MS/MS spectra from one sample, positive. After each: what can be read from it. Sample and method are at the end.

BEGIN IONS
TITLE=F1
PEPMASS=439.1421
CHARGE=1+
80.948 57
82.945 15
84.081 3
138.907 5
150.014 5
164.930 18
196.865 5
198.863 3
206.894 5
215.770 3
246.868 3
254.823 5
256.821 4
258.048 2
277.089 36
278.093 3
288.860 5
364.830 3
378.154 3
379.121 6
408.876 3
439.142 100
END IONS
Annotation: Likely formula C15H28O13 ([M+Na]+, ion C15H28NaO13+). RT = 17 s

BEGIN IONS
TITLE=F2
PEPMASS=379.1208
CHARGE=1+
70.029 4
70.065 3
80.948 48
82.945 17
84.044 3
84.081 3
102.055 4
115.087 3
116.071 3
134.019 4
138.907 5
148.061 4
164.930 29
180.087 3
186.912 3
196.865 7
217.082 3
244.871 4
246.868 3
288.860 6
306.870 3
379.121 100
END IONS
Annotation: By mass alone: 148.061 C5H10NO4+, 116.071 C5H10NO2+, 115.087 C5H11N2O+, 102.055 C4H8NO2+, 84.081 C5H10N+, 84.044 C4H6NO+, 70.065 C4H8N+, 70.029 C3H4NO+. Formula: undetermined. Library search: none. RT = 17 s

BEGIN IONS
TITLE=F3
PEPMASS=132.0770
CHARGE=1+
74.024 15 C2H4NO2+ (loss of C2H6N2)
87.026 5
87.055 8 C3H7N2O+ (loss of CH3NO)
88.039 7 C3H6NO2+ (loss of CH4N2)
90.055 100 C3H8NO2+ (loss of CH2N2)
132.077 60 C4H10N3O2+ precursor
END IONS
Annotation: [M+H]+ of C4H9N3O2, probably Creatine, CN(CC(=O)O)C(=N)N. Class: Carboxylic acids and derivatives. Confidence 0.87. RT = 16 s.
Candidates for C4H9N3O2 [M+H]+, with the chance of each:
Creatine, CN(CC(=O)O)C(=N)N (0.87)
something else (0.13)

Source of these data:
Organism or sample type: Mus musculus
MS platform: Q Exactive
Preparation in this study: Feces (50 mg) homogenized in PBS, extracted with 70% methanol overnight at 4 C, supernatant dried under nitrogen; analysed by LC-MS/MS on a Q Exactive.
Run details: material: feces; treatment: mono-colonized with Campylobacter jejuni
Dataset: Mono-Colonized GF Reporter Mice
Repository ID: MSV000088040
